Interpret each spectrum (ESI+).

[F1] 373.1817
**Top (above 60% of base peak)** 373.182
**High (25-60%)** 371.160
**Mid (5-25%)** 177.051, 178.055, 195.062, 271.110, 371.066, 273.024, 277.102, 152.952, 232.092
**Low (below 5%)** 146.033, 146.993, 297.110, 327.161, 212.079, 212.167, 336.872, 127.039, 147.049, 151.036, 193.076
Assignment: Tentative composition C16H30NaO8+. This ion alone may not settle the call. Eluted at 1.7 min.

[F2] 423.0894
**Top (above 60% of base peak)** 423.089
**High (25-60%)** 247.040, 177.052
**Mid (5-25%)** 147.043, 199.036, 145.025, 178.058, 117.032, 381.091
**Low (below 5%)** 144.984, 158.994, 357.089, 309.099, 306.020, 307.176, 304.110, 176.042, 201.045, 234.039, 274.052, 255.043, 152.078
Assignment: Fragments: 199.036 C10H8NaO3+, 177.052 C8H10NaO3+, 147.043 C9H7O2+. Likely formula C17H20O11 ([M+Na]+, ion C17H20NaO11+). Eluted at 1.7 min.
Ranked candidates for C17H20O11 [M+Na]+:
- 0.32 COc1cc(C=CC(=O)OC(C(=O)O)C(O)C(OC)C(O)C(=O)O)ccc1O
- 0.03 COC(=O)C(O)C(O)C(OC(=O)C=Cc1ccc(O)c(OC)c1)C(O)C(=O)O (in silico)
- 0.65 something else

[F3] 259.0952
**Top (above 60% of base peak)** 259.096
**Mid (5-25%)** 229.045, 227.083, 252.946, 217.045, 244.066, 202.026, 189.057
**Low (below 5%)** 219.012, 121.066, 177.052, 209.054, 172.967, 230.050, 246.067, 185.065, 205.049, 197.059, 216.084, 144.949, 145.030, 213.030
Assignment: Ion formula C15H15O4+; adduct and structure open. This scan alone may not settle the call. Eluted at 1.8 min.

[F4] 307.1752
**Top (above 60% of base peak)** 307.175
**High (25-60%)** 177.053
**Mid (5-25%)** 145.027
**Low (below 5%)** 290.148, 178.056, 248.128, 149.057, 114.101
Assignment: Fragment formulas: 290.148 C15H20N3O3+, 248.128 C14H18NO3+, 114.101 C5H12N3+. [M+H]+ of C15H22N4O3, probably Feruloyl agmatine, COc1cc(C=CC(=O)NCCCCNC(=N)N)ccc1O. Eluted at 1.8 min.
Ranked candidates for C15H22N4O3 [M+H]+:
- 0.77 Feruloyl agmatine, COc1cc(C=CC(=O)NCCCCNC(=N)N)ccc1O
- 0.23 something else

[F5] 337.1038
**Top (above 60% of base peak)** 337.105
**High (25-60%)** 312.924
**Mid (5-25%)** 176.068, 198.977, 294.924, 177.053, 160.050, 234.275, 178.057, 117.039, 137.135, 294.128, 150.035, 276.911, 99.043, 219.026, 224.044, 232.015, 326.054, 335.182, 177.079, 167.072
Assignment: Tentative composition C18H18NaO5+. This scan alone may not settle the call. Much of the strong signal is not assigned to this ion. Eluted at 1.8 min.

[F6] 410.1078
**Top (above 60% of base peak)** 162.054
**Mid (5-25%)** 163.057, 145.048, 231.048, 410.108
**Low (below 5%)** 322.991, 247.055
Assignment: Likely formula C18H19NO10 ([M+H]+, ion C18H20NO10+). This scan alone may not settle the call. Eluted at 1.8 min.

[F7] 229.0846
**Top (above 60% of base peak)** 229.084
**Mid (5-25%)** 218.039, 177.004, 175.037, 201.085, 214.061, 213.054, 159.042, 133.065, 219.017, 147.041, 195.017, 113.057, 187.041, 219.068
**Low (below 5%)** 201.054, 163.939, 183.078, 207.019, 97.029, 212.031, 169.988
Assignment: Ion formula C14H13O3+; adduct and structure open. This scan alone may not settle the call. Eluted at 1.8 min.

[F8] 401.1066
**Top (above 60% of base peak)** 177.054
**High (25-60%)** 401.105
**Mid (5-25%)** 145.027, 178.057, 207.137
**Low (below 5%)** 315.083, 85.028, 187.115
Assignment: Tentative composition C17H21O11+. This scan alone may not settle the call. Eluted at 1.8 min.

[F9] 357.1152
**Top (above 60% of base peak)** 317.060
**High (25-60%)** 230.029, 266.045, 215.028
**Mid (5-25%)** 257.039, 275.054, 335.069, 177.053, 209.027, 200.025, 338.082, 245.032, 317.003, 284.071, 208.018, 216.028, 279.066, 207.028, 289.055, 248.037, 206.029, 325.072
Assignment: Tentative composition C16H21O9+. This scan alone may not settle the call. Much of the strong signal is not assigned to this ion. Eluted at 1.8 min.

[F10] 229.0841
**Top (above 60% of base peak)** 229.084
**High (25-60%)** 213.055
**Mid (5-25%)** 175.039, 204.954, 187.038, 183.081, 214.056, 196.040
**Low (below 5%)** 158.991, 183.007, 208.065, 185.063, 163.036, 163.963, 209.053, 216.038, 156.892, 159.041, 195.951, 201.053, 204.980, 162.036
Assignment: Ion formula C14H13O3+; adduct and structure open. This scan alone may not settle the call. Eluted at 1.9 min.

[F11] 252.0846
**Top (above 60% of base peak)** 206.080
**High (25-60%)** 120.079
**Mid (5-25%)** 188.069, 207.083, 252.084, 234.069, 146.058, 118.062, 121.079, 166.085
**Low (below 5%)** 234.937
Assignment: Assigned ions: 206.080 C11H12NO3+, 188.069 C11H10NO2+, 166.085 C9H12NO2+. [M+H]+ of C12H13NO5, probably n-carboxyacetyl-d-phenylalanine, O=C(O)CC(=O)NC(Cc1ccccc1)C(=O)O. Eluted at 2.0 min.
Ranked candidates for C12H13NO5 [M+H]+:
- 0.72 n-carboxyacetyl-d-phenylalanine, O=C(O)CC(=O)NC(Cc1ccccc1)C(=O)O
- 0.28 something else

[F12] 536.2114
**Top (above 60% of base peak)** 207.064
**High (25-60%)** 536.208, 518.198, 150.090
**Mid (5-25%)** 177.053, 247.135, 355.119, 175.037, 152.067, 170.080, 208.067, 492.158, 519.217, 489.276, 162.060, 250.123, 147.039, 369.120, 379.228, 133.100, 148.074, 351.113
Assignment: Fragments: 518.198 C26H32NO10+, 207.064 C11H11O4+. Likely formula C26H33NO11 ([M+H]+, ion C26H34NO11+). Eluted at 2.0 min.
Ranked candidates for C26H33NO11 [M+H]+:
- 0.14 CNCC(O)c1ccc(OC2OC(COC(=O)C=Cc3cc(OC)c(O)c(OC)c3)C(O)C(O)C2O)cc1 (in silico)
- 0.86 something else

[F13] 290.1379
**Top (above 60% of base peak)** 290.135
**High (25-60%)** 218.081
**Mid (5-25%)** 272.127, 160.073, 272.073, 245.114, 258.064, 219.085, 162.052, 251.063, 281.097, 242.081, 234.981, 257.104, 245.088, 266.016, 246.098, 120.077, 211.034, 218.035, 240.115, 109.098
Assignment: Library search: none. Tentative formulas, best first: C16H20NO4+ 0.66. Top candidate: [M+H]+ of C16H19NO4. Under C16H20NO4+: fragment formulas: 272.127 C16H18NO3+, 218.081 C12H12NO3+. Losses from the precursor: H2O to 272.127. Eluted at 2.1 min.

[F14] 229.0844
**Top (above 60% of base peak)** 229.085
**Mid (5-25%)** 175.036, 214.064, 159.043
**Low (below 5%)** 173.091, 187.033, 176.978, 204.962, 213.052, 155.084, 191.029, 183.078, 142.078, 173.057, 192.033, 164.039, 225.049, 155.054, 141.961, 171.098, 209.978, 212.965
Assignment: Ion formula C14H13O3+; adduct and structure open. This scan alone may not settle the call. Eluted at 2.1 min.

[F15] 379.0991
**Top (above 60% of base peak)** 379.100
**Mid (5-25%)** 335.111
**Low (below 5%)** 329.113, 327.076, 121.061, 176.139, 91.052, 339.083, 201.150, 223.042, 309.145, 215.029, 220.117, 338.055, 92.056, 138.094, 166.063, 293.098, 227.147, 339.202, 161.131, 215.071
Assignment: Ion formula C16H20NaO9+; adduct and structure open. This ion alone may not settle the call. Eluted at 2.1 min.

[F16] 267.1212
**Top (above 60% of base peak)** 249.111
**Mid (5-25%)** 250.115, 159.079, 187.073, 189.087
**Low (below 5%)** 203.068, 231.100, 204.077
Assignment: Likely formula C14H18O5 ([M+H]+, ion C14H19O5+). This scan alone may not settle the call. Eluted at 2.2 min.
Ranked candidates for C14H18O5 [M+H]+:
- 0.10 CC(C)(O)C1Cc2c(ccc(CCC(=O)O)c2O)O1
- 0.08 CC(C)(O)C1Cc2ccc(CCC(=O)O)c(O)c2O1
- 0.03 CC(C)(O)C1Cc2cc(CCC(=O)O)c(O)cc2O1 (in silico)
- 0.79 something else

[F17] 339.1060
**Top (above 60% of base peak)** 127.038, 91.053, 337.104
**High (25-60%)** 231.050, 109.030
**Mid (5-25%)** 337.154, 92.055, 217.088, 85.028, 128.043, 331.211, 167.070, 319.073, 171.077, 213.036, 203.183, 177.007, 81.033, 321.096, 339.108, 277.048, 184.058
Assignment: Tentative composition C16H19O8+. This scan alone may not settle the call. Eluted at 2.2 min.

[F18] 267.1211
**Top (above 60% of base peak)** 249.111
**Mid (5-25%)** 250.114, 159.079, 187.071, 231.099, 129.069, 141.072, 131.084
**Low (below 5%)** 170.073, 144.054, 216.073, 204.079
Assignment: Tentative composition C14H19O5+. This scan alone may not settle the call. Eluted at 2.2 min.

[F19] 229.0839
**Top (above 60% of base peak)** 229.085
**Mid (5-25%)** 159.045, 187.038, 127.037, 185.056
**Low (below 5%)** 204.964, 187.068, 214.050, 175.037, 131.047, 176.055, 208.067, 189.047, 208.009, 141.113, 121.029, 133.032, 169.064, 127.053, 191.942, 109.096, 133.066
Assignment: Ion formula C14H13O3+; adduct and structure open. This scan alone may not settle the call. Eluted at 2.2 min.

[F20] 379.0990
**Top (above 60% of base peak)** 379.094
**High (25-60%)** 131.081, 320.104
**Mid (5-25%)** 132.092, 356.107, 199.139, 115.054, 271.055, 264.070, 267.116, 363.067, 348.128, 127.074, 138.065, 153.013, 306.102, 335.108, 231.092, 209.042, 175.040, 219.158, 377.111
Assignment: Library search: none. Tentative formulas, best first: C14H23N2O6S2+ 0.11. Losses from the precursor: CO2 to 335.108. Eluted at 2.2 min.

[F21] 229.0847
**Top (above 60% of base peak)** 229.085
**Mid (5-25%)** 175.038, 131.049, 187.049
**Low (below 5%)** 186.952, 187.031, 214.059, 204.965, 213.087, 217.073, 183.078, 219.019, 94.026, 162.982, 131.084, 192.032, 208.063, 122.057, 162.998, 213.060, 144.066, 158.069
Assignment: Ion formula C14H13O3+; adduct and structure open. This scan alone may not settle the call. Eluted at 2.2 min.

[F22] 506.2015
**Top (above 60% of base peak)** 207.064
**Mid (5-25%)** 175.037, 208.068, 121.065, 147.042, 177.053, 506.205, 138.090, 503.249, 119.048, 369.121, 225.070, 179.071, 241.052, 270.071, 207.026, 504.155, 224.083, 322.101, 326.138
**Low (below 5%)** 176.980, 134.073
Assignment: Main product ions: 207.064 C11H11O4+, 177.053 C10H9O3+, 175.037 C10H7O3+, 138.090 C8H12NO+, 121.065 C8H9O+, 119.048 C8H7O+. Tentative composition C25H32NO10+. Eluted at 2.2 min.

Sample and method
Organism: Citrus sinensis
Instrument: maXis 4G
Preparation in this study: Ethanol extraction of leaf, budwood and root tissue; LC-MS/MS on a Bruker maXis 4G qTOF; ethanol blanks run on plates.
Sample: strain: Parson Brown scion; health: Sick; extract: ethanol; material: Leaf; genotype: rootstock Sour Orange; setting: orchard grove; disease rating: 3
Title: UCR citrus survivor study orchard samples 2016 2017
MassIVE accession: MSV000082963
